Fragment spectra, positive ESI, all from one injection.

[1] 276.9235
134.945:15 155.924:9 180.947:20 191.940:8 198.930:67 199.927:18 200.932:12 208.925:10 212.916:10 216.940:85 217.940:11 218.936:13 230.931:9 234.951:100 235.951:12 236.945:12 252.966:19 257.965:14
Likely inorganic or metal-containing ion. (p = 0.80). RT = 30.2 min

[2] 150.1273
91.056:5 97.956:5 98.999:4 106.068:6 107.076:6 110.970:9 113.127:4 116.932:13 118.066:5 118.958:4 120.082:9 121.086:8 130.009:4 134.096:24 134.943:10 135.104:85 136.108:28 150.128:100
Ion formula probably C10H16N+. This scan alone may not settle the call. (p = 0.88). RT = 33.2 min.
Peak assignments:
- 91.056 C7H7+ (loss of C3H9N)
- 120.082 C8H10N+ (loss of C2H6)
- 134.096 C9H12N+ (loss of CH4)
- 150.128 precursor

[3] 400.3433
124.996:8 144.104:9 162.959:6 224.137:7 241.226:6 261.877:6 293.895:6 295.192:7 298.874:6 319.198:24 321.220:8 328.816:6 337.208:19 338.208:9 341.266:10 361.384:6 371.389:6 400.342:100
Ion formula probably C23H46NO4+. RT = 36.1 min

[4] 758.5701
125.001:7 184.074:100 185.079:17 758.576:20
A weak lead: PC 34:2, C42H80NO8P, [M+H]+. (p = 0.53). RT = 37.8 min.
Peak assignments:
- 125.001 C2H6O4P+
- 758.576 precursor

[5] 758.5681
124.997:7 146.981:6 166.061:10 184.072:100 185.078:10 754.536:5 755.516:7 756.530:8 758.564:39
A weak lead: PC 34:2, C42H80NO8P, [M+H]+. (p = 0.53). RT = 38.9 min.
Peak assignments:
- 166.061 C5H13NO3P+
- 758.564 precursor

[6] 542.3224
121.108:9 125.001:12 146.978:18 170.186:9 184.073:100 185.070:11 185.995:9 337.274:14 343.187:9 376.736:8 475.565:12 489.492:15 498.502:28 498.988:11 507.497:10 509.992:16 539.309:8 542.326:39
A weak lead: LPC 20:5, C28H48NO7P, [M+H]+. (p = 0.58). RT = 39.0 min.
Peak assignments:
- 125.001 C2H6O4P+
- 185.995 C6H5NO4P+
- 337.274 C21H37O3+
- 343.187 C14H32O7P+
- 542.326 precursor

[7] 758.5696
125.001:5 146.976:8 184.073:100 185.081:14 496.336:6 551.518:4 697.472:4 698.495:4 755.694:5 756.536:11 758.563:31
A weak lead: PC 34:2, C42H80NO8P, [M+H]+. (p = 0.52). RT = 39.4 min.
Peak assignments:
- 125.001 C2H6O4P+
- 185.081 C9H13O4+
- 496.336 C24H51NO7P+
- 551.518 C39H67O+
- 758.563 precursor

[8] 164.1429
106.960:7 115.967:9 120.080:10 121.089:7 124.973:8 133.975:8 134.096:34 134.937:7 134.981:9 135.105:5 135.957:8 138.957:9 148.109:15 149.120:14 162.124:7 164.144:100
C11H18N+; most likely C11H17N as [M+H]+. No structure assigned. RT = 39.6 min

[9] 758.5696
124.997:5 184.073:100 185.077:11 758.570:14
A weak lead: PC 34:2, C42H80NO8P, [M+H]+. (p = 0.52). RT = 40.5 min

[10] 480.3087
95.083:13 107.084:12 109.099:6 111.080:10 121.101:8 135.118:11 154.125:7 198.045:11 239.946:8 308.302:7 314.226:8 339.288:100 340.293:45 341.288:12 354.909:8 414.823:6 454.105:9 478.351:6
Probably LPE 18:1, C23H46NO7P, as [M+H]+. (p = 0.79). RT = 41.4 min.
Peak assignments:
- 107.084 C8H11+
- 111.080 C7H11O+
- 121.101 C9H13+
- 135.118 C10H15+
- 339.288 C21H39O3+

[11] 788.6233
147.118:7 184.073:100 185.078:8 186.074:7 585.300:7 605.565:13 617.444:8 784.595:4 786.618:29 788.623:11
C44H87NO8P+; most likely C44H86NO8P as [M+H]+. No structure assigned. Likely class: Glycerophospholipids. (p = 0.82). RT = 41.9 min.
Peak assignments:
- 147.118 C11H15+

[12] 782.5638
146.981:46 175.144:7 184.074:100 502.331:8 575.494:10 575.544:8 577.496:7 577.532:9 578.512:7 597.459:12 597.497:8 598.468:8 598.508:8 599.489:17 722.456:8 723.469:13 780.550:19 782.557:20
Ion formula probably C42H82NNaO8P+. Likely class: Glycerophospholipids. (p = 0.69). RT = 42.0 min.
Peak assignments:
- 146.981 C2H5NaO4P+

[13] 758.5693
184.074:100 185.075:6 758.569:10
A weak lead: PC 34:2, C42H80NO8P, [M+H]+. (p = 0.53). RT = 42.1 min

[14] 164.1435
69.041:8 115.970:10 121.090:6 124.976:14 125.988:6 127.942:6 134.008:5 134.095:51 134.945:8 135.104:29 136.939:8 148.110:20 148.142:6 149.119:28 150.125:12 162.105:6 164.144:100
C11H18N+; most likely C11H17N as [M+H]+. No structure assigned. (p = 0.75). RT = 42.5 min.
Peak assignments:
- 134.095 C9H12N+ (loss of C2H6)
- 164.144 precursor

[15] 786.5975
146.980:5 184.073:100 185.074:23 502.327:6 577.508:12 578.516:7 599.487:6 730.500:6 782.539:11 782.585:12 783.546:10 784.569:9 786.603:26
Ion formula probably C44H85NO8P+. (p = 0.65). RT = 42.6 min.
Peak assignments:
- 502.327 C26H49NO6P+
- 578.516 C36H68NO4+
- 786.603 precursor

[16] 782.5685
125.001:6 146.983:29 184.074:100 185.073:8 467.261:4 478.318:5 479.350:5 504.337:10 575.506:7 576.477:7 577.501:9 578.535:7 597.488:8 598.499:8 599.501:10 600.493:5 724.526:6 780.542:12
Ion formula probably C44H81NO8P+. Likely class: Glycerophospholipids. (p = 0.70). RT = 43.1 min.
Peak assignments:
- 125.001 C2H6O4P+
- 146.983 C4H4O4P+
- 479.350 C25H52O6P+
- 575.506 C37H67O4+
- 576.477 C32H67NO5P+
- 724.526 C41H75NO7P+ (loss of C3H6O)

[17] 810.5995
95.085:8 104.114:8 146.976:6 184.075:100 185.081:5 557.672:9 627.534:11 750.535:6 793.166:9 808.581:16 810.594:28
C46H85NO8P+; most likely C46H84NO8P as [M+H]+. No structure assigned. Likely class: Glycerophospholipids. (p = 0.84). RT = 43.9 min.
Peak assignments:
- 95.085 C7H11+
- 750.535 C43H77NO7P+ (loss of C3H8O)
- 810.594 precursor

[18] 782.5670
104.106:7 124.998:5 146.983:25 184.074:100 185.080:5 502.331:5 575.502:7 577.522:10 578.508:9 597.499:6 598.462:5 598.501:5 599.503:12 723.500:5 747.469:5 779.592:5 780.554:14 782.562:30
Ion formula probably C42H82NNaO8P+. Likely class: Glycerophospholipids. (p = 0.69). RT = 44.1 min.
Peak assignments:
- 104.106 C5H14NO+
- 723.500 C39H73NaO8P+ (loss of C3H9N)
- 782.562 precursor

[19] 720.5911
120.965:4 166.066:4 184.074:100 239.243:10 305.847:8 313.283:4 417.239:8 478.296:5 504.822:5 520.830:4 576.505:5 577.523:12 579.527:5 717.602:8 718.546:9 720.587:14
C40H83NO7P+; most likely C40H82NO7P as [M+H]+. No structure assigned. Likely class: Glycerophospholipids. (p = 0.91). RT = 44.5 min.
Peak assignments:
- 166.066 C12H8N+
- 577.523 C37H69O4+
- 720.587 precursor

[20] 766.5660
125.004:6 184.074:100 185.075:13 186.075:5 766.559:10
C40H81NO10P+; most likely C40H80NO10P as [M+H]+. No structure assigned. Likely class: Glycerophospholipids. (p = 0.87). RT = 44.7 min.
Peak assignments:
- 186.075 C8H12NO4+
- 766.559 precursor

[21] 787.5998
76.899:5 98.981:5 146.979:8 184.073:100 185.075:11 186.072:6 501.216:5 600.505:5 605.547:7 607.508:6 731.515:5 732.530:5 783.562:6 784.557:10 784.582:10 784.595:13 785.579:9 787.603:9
C43H84N2O8P+; most likely C43H80NO8P as [M+NH4]+. No structure assigned. (p = 0.85). RT = 45.0 min

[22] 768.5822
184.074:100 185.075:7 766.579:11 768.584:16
Probably PC O-36:4, C44H82NO7P, as [M+H]+. This scan alone may not settle the call. (p = 0.72). RT = 45.4 min

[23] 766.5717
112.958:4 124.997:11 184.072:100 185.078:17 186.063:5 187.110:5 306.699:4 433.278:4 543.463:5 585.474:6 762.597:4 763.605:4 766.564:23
Ion formula probably C44H81NO7P+. This scan alone may not settle the call. (p = 0.73). RT = 45.7 min.
Peak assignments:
- 187.110 C13H15O+

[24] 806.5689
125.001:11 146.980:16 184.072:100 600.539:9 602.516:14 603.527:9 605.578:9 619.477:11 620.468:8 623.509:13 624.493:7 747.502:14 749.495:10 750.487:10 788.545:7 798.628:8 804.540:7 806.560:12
C46H81NO8P+; most likely C46H80NO8P as [M+H]+. No structure assigned. Likely class: Glycerophospholipids. (p = 0.88). RT = 45.9 min.
Peak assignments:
- 125.001 C2H6O4P+
- 600.539 C39H70NO3+
- 602.516 C38H68NO4+
- 619.477 C34H68O7P+
- 620.468 C33H67NO7P+
- 623.509 C41H67O4+
- 747.502 C43H72O8P+ (loss of C3H9N)

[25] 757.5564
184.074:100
Probably PC 34:3, C42H78NO8P, as [M+H]+. The selected precursor is its M+1 isotope peak. (p = 0.83). RT = 46.2 min

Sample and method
Sample origin: Homo sapiens
Instrument: maXis
Study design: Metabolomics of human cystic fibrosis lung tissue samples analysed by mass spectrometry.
Clinical group: cystic fibrosis
Material: lung tissue
Method: maXis instrument
Project: CysticFibrosis LungTissue
